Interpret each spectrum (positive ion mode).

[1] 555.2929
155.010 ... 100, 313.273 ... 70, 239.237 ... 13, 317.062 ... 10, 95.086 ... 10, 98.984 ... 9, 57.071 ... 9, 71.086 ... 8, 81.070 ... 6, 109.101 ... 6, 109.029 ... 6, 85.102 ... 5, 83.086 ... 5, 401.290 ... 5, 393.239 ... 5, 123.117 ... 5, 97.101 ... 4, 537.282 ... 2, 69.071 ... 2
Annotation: Tentatively the lipid LPI 16:0 (C25H49O12P, [M+H-H2O]+). (p = 0.68). Eluted at 392 s.
Peak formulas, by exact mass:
m/z 57.071 C4H9+
m/z 71.086 C5H11+
m/z 81.070 C6H9+
m/z 83.086 C6H11+
m/z 85.102 C6H13+
m/z 95.086 C7H11+
m/z 98.984 H4O4P+
m/z 109.029 C6H5O2+
m/z 109.101 C8H13+
m/z 123.117 C9H15+
m/z 155.010 C3H8O5P+
m/z 239.237 C16H31O+
m/z 313.273 C19H37O3+
m/z 393.239 C19H38O6P+
m/z 401.290 C22H41O6+

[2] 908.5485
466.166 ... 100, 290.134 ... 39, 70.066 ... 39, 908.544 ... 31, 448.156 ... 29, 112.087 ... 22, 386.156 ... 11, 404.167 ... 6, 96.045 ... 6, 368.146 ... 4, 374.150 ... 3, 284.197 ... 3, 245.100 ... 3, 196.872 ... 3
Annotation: Small ions: 112.087 C5H10N3+, 96.045 C5H6NO+, 70.066 C4H8N+. Possible markers: 70.066 (proline immonium). No formula scored well. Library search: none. Eluted at 390 s.

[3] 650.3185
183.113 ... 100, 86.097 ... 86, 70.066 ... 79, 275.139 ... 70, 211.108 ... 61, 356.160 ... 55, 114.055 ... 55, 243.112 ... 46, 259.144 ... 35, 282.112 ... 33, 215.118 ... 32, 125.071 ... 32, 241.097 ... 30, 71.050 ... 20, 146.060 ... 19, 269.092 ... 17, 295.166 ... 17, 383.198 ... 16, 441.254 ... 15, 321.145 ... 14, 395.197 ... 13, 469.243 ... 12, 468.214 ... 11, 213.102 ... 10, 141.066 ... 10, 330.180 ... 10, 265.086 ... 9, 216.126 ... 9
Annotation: Ion C34H44N5O8+, likely [M+H]+ of C34H43N5O8; structure open. (p = 0.85). Eluted at 395 s.
Peak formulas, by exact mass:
m/z 70.066 C4H8N+
m/z 71.050 C4H7O+
m/z 86.097 C5H12N+
m/z 114.055 C5H8NO2+
m/z 125.071 C6H9N2O+
m/z 141.066 C6H9N2O2+
m/z 146.060 C9H8NO+
m/z 183.113 C9H15N2O2+
m/z 211.108 C10H15N2O3+
m/z 213.102 C13H13N2O+
m/z 215.118 C13H15N2O+
m/z 241.097 C14H13N2O2+
m/z 243.112 C12H13N5O+•
m/z 259.144 C15H19N2O2+
m/z 265.086 C17H13O3+
m/z 269.092 C15H13N2O3+
m/z 275.139 C15H19N2O3+
m/z 282.112 C17H16NO3+
m/z 295.166 C15H23N2O4+
m/z 321.145 C16H21N2O5+
m/z 356.160 C19H22N3O4+
m/z 383.198 C22H27N2O4+
m/z 395.197 C23H27N2O4+
m/z 441.254 C29H33N2O2+
m/z 468.214 C25H30N3O6+
m/z 469.243 C22H35N3O8+•

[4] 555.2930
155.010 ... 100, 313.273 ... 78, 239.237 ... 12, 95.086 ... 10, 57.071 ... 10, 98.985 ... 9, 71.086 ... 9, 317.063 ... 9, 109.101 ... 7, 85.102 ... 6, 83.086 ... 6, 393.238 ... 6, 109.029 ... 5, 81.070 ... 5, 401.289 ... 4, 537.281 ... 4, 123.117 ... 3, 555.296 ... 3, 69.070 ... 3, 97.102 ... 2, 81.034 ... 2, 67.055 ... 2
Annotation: Tentatively the lipid LPI 16:0 (C25H49O12P, [M+H-H2O]+). (p = 0.68). Eluted at 390 s.
Peak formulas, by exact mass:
m/z 57.071 C4H9+
m/z 71.086 C5H11+
m/z 81.070 C6H9+
m/z 83.086 C6H11+
m/z 85.102 C6H13+
m/z 95.086 C7H11+
m/z 98.985 H4O4P+
m/z 109.029 C6H5O2+
m/z 109.101 C8H13+
m/z 155.010 C3H8O5P+
m/z 239.237 C16H31O+
m/z 313.273 C19H37O3+
m/z 317.063 C9H18O10P+
m/z 555.296 C25H48O11P+ (precursor)

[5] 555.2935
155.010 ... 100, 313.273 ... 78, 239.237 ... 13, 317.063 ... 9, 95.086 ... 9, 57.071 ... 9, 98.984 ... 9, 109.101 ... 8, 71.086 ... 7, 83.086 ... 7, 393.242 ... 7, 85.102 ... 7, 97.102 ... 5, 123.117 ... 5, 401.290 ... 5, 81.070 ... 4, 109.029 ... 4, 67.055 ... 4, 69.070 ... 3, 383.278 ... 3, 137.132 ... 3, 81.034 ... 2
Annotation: Tentatively the lipid LPI 16:0 (C25H49O12P, [M+H-H2O]+). (p = 0.68). Eluted at 391 s.
Peak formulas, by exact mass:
m/z 57.071 C4H9+
m/z 71.086 C5H11+
m/z 81.070 C6H9+
m/z 83.086 C6H11+
m/z 85.102 C6H13+
m/z 95.086 C7H11+
m/z 97.102 C7H13+
m/z 98.984 H4O4P+
m/z 109.101 C8H13+
m/z 123.117 C9H15+
m/z 155.010 C3H8O5P+
m/z 239.237 C16H31O+
m/z 313.273 C19H37O3+
m/z 317.063 C9H18O10P+
m/z 393.242 C19H38O6P+
m/z 401.290 C22H41O6+

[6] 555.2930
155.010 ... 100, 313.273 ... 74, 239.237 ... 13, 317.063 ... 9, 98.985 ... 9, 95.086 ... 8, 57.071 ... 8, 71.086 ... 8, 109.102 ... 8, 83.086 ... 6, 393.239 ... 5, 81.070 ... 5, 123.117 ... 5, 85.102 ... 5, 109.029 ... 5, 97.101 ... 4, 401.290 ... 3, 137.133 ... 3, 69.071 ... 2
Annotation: Tentatively the lipid LPI 16:0 (C25H49O12P, [M+H-H2O]+). (p = 0.68). Eluted at 395 s.
Peak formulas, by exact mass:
m/z 57.071 C4H9+
m/z 71.086 C5H11+
m/z 81.070 C6H9+
m/z 83.086 C6H11+
m/z 85.102 C6H13+
m/z 95.086 C7H11+
m/z 98.985 H4O4P+
m/z 109.029 C6H5O2+
m/z 109.102 C8H13+
m/z 123.117 C9H15+
m/z 155.010 C3H8O5P+
m/z 239.237 C16H31O+
m/z 313.273 C19H37O3+
m/z 317.063 C9H18O10P+

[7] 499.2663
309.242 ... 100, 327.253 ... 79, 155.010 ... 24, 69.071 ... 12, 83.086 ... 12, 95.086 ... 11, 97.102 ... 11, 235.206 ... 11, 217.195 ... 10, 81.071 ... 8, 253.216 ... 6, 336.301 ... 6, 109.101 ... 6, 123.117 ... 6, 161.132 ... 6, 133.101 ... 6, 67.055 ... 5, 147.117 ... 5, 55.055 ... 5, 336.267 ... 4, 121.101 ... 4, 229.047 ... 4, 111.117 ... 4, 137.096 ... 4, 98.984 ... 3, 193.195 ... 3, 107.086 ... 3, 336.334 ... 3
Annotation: Tentatively the lipid LPG 16:1;O (C22H43O10P, [M+H]+). (p = 0.51). Eluted at 391 s.
Peak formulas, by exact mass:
m/z 55.055 C4H7+
m/z 67.055 C5H7+
m/z 69.071 C5H9+
m/z 81.071 C6H9+
m/z 83.086 C6H11+
m/z 95.086 C7H11+
m/z 97.102 C7H13+
m/z 109.101 C8H13+
m/z 111.117 C8H15+
m/z 121.101 C9H13+
m/z 123.117 C9H15+
m/z 133.101 C10H13+
m/z 147.117 C11H15+
m/z 155.010 C3H8O5P+
m/z 161.132 C12H17+
m/z 217.195 C16H25+
m/z 229.047 C6H14O7P+
m/z 235.206 C16H27O+
m/z 309.242 C19H33O3+
m/z 327.253 C19H35O4+

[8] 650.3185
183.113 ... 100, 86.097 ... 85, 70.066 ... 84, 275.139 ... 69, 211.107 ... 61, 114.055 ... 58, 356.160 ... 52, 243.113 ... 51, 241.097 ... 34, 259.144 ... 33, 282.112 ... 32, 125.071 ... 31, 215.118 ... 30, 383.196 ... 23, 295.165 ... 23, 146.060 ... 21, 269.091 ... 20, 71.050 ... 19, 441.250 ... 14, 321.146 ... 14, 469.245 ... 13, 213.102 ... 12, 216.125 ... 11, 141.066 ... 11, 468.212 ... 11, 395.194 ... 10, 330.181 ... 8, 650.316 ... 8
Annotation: Ion C34H44N5O8+, likely [M+H]+ of C34H43N5O8; structure open. (p = 0.85). Eluted at 396 s.
Peak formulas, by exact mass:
m/z 70.066 C4H8N+
m/z 71.050 C4H7O+
m/z 86.097 C5H12N+
m/z 114.055 C5H8NO2+
m/z 125.071 C6H9N2O+
m/z 141.066 C6H9N2O2+
m/z 146.060 C9H8NO+
m/z 183.113 C9H15N2O2+
m/z 211.107 C10H15N2O3+
m/z 215.118 C13H15N2O+
m/z 216.125 C11H14N5+
m/z 241.097 C14H13N2O2+
m/z 243.113 C14H15N2O2+
m/z 259.144 C15H19N2O2+
m/z 269.091 C13H11N5O2+•
m/z 282.112 C17H16NO3+
m/z 321.146 C16H21N2O5+
m/z 356.160 C19H22N3O4+
m/z 395.194 C18H27N4O6+
m/z 468.212 C20H30N5O8+
m/z 469.245 C25H33N4O5+
m/z 650.316 C34H44N5O8+ (precursor)

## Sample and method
Source: Styphnolobium japonicum
MS platform: Orbitrap Fusion
Study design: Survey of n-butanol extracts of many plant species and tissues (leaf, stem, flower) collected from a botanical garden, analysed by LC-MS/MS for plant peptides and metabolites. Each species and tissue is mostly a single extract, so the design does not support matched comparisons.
Setting: botanical garden, adult live plants
Title: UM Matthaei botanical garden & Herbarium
